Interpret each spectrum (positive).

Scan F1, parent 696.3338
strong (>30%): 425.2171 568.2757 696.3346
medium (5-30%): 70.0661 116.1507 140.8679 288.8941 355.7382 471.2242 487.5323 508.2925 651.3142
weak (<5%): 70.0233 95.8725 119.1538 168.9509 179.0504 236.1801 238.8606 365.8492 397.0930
[M+Na]+ of C32H47N7O9; a weak lead is CC(N)C(=O)NC(C(=O)N1CCCC1C(=O)NC(Cc1ccc(O)cc1)C(=O)N1CCCC1C(=O)NC(CCC(N)=O)C(=O)O)C(C)C or something close to it. This scan alone may not settle the call. Elutes at 367 s.
Candidates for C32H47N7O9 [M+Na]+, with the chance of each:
  CC(N)C(=O)NC(C(=O)N1CCCC1C(=O)NC(Cc1ccc(O)cc1)C(=O)N1CCCC1C(=O)NC(CCC(N)=O)C(=O)O)C(C)C: 0.38
  CC(=O)NCCCCC(N)C(=O)N1CCCC1C(=O)NC(Cc1ccc(O)cc1)C(=O)N1CCCC1C(=O)NC(CCC(N)=O)C(=O)O (in silico): 0.04
  something else: 0.58
Annotated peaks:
  696.3346 C32H47N7NaO9+ (precursor)
  651.3142 C31H44N6NaO8+ loss of CH3NO
  397.0930 C21H17O8+
  179.0504 C13H7O+
  70.0661 C4H8N+

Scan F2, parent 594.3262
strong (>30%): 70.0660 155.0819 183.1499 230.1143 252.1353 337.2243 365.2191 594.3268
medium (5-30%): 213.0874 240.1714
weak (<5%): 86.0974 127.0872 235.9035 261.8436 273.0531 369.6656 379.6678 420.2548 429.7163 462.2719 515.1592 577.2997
[M+H]+ of C27H43N7O8; a weak lead is CCC(C)C(NC(=O)C1CCCN1C(=O)CNC(=O)C1CCCN1)C(=O)N1CCCC1C(=O)NC(CC(N)=O)C(=O)O or something close to it. Elutes at 369 s.
Candidates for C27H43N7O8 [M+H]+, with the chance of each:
  CCC(C)C(NC(=O)C1CCCN1C(=O)CNC(=O)C1CCCN1)C(=O)N1CCCC1C(=O)NC(CC(N)=O)C(=O)O: 0.55
  CC(C)CC(NC(=O)C1CCCN1C(=O)CNC(=O)C1CCCN1)C(=O)N1CCCC1C(=O)NC(CC(N)=O)C(=O)O (in silico): 0.04
  something else: 0.41
Annotated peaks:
  594.3268 C27H44N7O8+ (precursor)
  577.2997 C27H41N6O8+ loss of NH3
  252.1353 C12H18N3O3+
  240.1714 C12H22N3O2+
  230.1143 C9H16N3O4+
  213.0874 C9H13N2O4+
  183.1499 C10H19N2O+
  155.0819 C7H11N2O2+
  127.0872 C6H11N2O+
  86.0974 C5H12N+
  70.0660 C4H8N+

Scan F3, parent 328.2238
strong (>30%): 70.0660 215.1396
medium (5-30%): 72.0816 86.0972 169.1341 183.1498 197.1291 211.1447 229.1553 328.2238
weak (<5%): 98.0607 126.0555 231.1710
[M+H]+ of C16H29N3O4; a weak lead is CCC(C)C(NC(=O)C1CCCN1C(=O)C(N)C(C)C)C(=O)O or something close to it. Elutes at 363 s.
Candidates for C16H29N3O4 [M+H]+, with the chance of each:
  Ile-Pro-Val, CCC(C)C(N)C(=O)N1CCCC1C(=O)NC(C(=O)O)C(C)C: 0.28
  Leu-Pro-Val, CC(C)CC(N)C(=O)N1CCCC1C(=O)NC(C(=O)O)C(C)C: 0.10
  CCC(C)C(NC(=O)C1CCCN1C(=O)C(N)C(C)C)C(=O)O: 0.03
  something else: 0.59
Annotated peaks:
  328.2238 C16H30N3O4+ (precursor)
  229.1553 C11H21N2O3+ loss of C5H9NO
  215.1396 C10H19N2O3+
  211.1447 C11H19N2O2+
  197.1291 C10H17N2O2+
  183.1498 C10H19N2O+
  169.1341 C9H17N2O+
  86.0972 C5H12N+
  72.0816 C4H10N+
  70.0660 C4H8N+

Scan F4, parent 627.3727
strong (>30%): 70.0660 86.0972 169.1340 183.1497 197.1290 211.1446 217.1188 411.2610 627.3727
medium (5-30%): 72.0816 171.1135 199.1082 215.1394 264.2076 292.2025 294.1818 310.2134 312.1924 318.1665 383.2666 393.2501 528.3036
[M+H]+ of C29H50N6O9; a weak lead is CCC(C)C(NC(=O)C1CCCN1C(=O)C(N)C(C)C)C(=O)NC(C(=O)N1CCCC1C(=O)NC(C(=O)O)C(C)O)C(C)O or something close to it. Elutes at 364 s.
Candidates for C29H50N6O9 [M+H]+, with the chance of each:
  CCC(C)C(NC(=O)C1CCCN1C(=O)C(N)C(C)C)C(=O)NC(C(=O)N1CCCC1C(=O)NC(C(=O)O)C(C)O)C(C)O: 0.12
  CC(C)CC(NC(=O)C1CCCN1C(=O)C(N)C(C)C)C(=O)NC(C(=O)N1CCCC1C(=O)NC(C(=O)O)C(C)O)C(C)O (in silico): 0.03
  something else: 0.85
Annotated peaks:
  627.3727 C29H51N6O9+ (precursor)
  528.3036 C24H42N5O8+ loss of C5H9NO
  318.1665 C13H24N3O6+
  312.1924 C15H26N3O4+
  310.2134 C16H28N3O3+
  294.1818 C15H24N3O3+
  292.2025 C16H26N3O2+
  264.2076 C15H26N3O+
  217.1188 C9H17N2O4+
  215.1394 C10H19N2O3+
  211.1446 C11H19N2O2+
  199.1082 C9H15N2O3+
  197.1290 C10H17N2O2+
  183.1497 C10H19N2O+
  171.1135 C8H15N2O2+
  169.1340 C9H17N2O+
  86.0972 C5H12N+
  72.0816 C4H10N+
  70.0660 C4H8N+

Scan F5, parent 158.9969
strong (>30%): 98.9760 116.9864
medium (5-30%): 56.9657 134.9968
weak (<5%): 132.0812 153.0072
Likely inorganic or metal-containing ion. Elutes at 369 s.

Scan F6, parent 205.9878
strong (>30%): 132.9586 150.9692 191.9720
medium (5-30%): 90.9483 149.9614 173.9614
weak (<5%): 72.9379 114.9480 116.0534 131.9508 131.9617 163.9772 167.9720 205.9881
Likely inorganic or metal-containing ion. Elutes at 364 s.

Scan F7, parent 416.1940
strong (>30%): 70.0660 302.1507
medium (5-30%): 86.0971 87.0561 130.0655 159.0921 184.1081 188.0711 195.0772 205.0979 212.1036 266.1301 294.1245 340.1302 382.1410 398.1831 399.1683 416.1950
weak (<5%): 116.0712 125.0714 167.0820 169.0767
[M+H]+ of C20H25N5O5; probably NC(=O)CC(N)C(=O)N1CCCC1C(=O)NC(Cc1c[nH]c2ccccc12)C(=O)O or a near isomer. Elutes at 373 s.
Candidates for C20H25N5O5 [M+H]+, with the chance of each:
  NC(=O)CC(N)C(=O)N1CCCC1C(=O)NC(Cc1c[nH]c2ccccc12)C(=O)O: 0.70
  something else: 0.30
Annotated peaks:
  416.1950 C20H26N5O5+ (precursor)
  399.1683 C20H23N4O5+ loss of NH3
  398.1831 C20H24N5O4+ loss of H2O
  340.1302 C18H18N3O4+ loss of C2H8N2O
  302.1507 C16H20N3O3+
  294.1245 C17H16N3O2+
  266.1301 C16H16N3O+
  212.1036 C9H14N3O3+
  205.0979 C11H13N2O2+
  195.0772 C9H11N2O3+
  188.0711 C11H10NO2+
  184.1081 C8H14N3O2+
  169.0767 C11H9N2+
  167.0820 C8H11N2O2+
  159.0921 C10H11N2+
  130.0655 C9H8N+
  125.0714 C6H9N2O+
  116.0712 C5H10NO2+
  87.0561 C3H7N2O+
  86.0971 C5H12N+
  70.0660 C4H8N+

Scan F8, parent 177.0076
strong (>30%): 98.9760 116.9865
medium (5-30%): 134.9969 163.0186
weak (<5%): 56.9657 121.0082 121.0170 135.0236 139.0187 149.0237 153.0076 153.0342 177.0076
Reads as calcium adduct ion (CaC4H9O5+). Elutes at 370 s.

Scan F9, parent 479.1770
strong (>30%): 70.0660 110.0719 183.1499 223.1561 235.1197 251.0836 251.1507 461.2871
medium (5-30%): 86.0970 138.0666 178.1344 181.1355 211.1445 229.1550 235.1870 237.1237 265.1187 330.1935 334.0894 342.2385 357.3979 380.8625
Best ion formula, uncertain: C20H32N4NaO4S2+. This ion alone may not settle the call. Elutes at 371 s.
Annotated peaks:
  330.1935 C17H32NOS2+
  265.1187 C13H17N2O4+
  237.1237 C12H17N2O3+
  229.1550 C11H21N2O3+
  223.1561 C11H19N4O+
  211.1445 C11H19N2O2+
  183.1499 C10H19N2O+
  178.1344 C10H16N3+
  138.0666 C6H8N3O+
  110.0719 C5H8N3+
  86.0970 C5H12N+
  70.0660 C4H8N+

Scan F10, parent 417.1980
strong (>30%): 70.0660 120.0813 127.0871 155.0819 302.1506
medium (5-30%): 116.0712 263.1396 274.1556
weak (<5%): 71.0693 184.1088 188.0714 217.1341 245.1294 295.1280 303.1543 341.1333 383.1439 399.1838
[M+H]+ of C20H25N5O5; a weak lead is NC(=O)CC(N)C(=O)N1CCCC1C(=O)NC(Cc1c[nH]c2ccccc12)C(=O)O or something close to it. The selected precursor is its M+1 isotope peak. Elutes at 371 s.

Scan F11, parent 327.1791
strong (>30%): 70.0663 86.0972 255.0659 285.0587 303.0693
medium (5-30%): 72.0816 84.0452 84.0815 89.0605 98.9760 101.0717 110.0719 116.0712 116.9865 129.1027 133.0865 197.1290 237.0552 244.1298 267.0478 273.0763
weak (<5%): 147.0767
Small ions: 133.0865 C6H13O3+, 129.1027 C6H13N2O+, 116.0712 C5H10NO2+, 110.0719 C5H8N3+, 101.0717 C4H9N2O+, 89.0605 C4H9O2+, 86.0972 C5H12N+, 84.0815 C5H10N+, 84.0452 C4H6NO+. Elutes at 370 s.

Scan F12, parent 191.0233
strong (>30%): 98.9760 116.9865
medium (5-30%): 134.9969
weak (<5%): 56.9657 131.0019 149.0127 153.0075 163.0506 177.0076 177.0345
Reads as calcium adduct ion (CaC5H11O5+). Elutes at 372 s.

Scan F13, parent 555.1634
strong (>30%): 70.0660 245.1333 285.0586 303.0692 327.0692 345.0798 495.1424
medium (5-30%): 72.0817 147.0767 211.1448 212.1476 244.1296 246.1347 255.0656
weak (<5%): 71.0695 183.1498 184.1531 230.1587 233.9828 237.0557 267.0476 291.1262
Formula candidates: C28H31N2O6S2+, score 0.26; C28H23N6O7+, score 0.08. Neutral losses: C2H4O2 to 495.1424. Small ions: 147.0767 C5H11N2O3+. Elutes at 368 s.

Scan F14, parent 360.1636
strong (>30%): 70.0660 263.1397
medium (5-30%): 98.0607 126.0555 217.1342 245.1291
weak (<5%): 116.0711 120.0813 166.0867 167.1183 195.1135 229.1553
Small ions: 126.0555 C6H8NO2+, 98.0607 C5H8NO+. Elutes at 363 s.

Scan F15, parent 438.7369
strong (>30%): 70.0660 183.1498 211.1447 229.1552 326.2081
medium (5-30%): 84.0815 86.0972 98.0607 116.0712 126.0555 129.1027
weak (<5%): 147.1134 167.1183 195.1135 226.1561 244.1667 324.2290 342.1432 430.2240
Small ions: 129.1027 C6H13N2O+, 126.0555 C6H8NO2+, 116.0712 C5H10NO2+, 98.0607 C5H8NO+, 86.0972 C5H12N+, 84.0815 C5H10N+. Elutes at 368 s.

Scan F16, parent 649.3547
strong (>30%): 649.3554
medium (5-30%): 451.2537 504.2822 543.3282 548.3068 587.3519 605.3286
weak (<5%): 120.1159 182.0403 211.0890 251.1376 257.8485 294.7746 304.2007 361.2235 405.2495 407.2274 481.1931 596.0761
[M+Na]+ of C29H50N6O9; a weak lead is CCC(C)C(NC(=O)C1CCCN1C(=O)C(N)C(C)C)C(=O)NC(C(=O)N1CCCC1C(=O)NC(C(=O)O)C(C)O)C(C)O or something close to it. Elutes at 366 s.
Candidates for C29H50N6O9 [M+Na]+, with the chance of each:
  CCC(C)C(NC(=O)C1CCCN1C(=O)C(N)C(C)C)C(=O)NC(C(=O)N1CCCC1C(=O)NC(C(=O)O)C(C)O)C(C)O: 0.18
  something else: 0.82
Annotated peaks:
  649.3554 C29H50N6NaO9+ (precursor)
  605.3286 C27H46N6NaO8+ loss of C2H4O
  548.3068 C25H43N5NaO7+
  481.1931 C19H30N4NaO9+
  361.2235 C18H33O7+
  304.2007 C15H27N3NaO2+
  251.1376 C11H20N2NaO3+

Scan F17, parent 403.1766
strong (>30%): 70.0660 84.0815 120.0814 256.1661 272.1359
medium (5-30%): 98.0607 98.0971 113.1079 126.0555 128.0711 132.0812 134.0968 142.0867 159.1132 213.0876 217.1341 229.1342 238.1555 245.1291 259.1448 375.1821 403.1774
Neutral losses: CO to 375.1821. Small ions: 159.1132 C7H15N2O2+, 142.0867 C7H12NO2+, 134.0968 C9H12N+, 132.0812 C9H10N+, 128.0711 C6H10NO2+, 126.0555 C6H8NO2+, 120.0814 C8H10N+, 113.1079 C6H13N2+, 98.0971 C6H12N+, 98.0607 C5H8NO+, 84.0815 C5H10N+. Elutes at 370 s.

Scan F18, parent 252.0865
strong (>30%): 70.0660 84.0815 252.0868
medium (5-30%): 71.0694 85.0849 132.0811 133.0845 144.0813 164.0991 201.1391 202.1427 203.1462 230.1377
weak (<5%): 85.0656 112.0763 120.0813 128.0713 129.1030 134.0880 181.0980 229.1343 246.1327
Small ions: 144.0813 C10H10N+, 132.0811 C9H10N+, 84.0815 C5H10N+. Elutes at 369 s.

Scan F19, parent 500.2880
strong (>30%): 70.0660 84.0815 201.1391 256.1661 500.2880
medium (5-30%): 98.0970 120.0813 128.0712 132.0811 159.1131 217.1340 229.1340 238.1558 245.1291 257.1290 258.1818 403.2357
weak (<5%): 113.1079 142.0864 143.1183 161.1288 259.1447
Best ion formula, uncertain: C26H38N5O5+. Elutes at 367 s.
Annotated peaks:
  500.2880 C26H38N5O5+ (precursor)
  403.2357 C21H31N4O4+ loss of C5H7NO
  259.1447 C15H19N2O2+
  258.1818 C12H24N3O3+
  257.1290 C15H17N2O2+
  256.1661 C12H22N3O3+
  245.1291 C14H17N2O2+
  238.1558 C12H20N3O2+
  229.1340 C14H17N2O+
  217.1340 C13H17N2O+
  201.1391 C13H17N2+
  161.1288 C7H17N2O2+
  159.1131 C7H15N2O2+
  143.1183 C7H15N2O+
  142.0864 C7H12NO2+
  132.0811 C9H10N+
  128.0712 C6H10NO2+
  120.0813 C8H10N+
  113.1079 C6H13N2+
  98.0970 C6H12N+
  84.0815 C5H10N+
  70.0660 C4H8N+

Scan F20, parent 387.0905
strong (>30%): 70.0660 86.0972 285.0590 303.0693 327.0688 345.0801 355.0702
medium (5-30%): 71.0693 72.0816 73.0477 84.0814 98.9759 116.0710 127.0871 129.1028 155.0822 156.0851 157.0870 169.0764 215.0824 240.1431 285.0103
Neutral losses: C2H2O to 345.0801, C2H4O2 to 327.0688. Small ions: 155.0822 C7H11N2O2+, 129.1028 C6H13N2O+, 127.0871 C6H11N2O+, 116.0710 C5H10NO2+, 86.0972 C5H12N+, 84.0814 C5H10N+. Elutes at 368 s.

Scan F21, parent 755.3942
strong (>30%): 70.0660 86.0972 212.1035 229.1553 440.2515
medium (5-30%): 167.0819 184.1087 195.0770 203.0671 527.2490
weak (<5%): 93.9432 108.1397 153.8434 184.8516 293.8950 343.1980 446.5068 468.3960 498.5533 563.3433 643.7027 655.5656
C33H55N8O12+; most likely C33H54N8O12 as [M+H]+. No structure assigned. Elutes at 370 s.
Annotated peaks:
  229.1553 C11H21N2O3+
  212.1035 C9H14N3O3+
  203.0671 C7H11N2O5+
  195.0770 C9H11N2O3+
  184.1087 C8H14N3O2+
  167.0819 C8H11N2O2+
  86.0972 C5H12N+
  70.0660 C4H8N+

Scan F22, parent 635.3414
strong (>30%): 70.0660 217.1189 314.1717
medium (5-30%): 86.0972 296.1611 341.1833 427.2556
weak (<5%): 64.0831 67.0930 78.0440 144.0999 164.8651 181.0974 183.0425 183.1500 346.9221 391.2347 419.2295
C30H47N6O9+; most likely C30H46N6O9 as [M+H]+. No structure assigned. Elutes at 369 s.
Candidates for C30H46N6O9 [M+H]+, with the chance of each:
  CC(C)CC(NC(=O)C1CCCN1C(=O)C1CCC(=O)N1)C(=O)N1CCCC1C(=O)N1CCCC1C(=O)NC(C(=O)O)C(C)O (in silico): 0.12
  something else: 0.88
Annotated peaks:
  427.2556 C20H35N4O6+
  341.1833 C15H25N4O5+
  314.1717 C14H24N3O5+
  296.1611 C14H22N3O4+
  217.1189 C9H17N2O4+
  86.0972 C5H12N+
  70.0660 C4H8N+

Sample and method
Organism or sample type: Pseudomonas fluorescens
Acquired on: Q Exactive
Preparation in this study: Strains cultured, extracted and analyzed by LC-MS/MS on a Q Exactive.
Sample: strain: PgKB31
Dataset: Tiny Earth JGI strains Batch 1
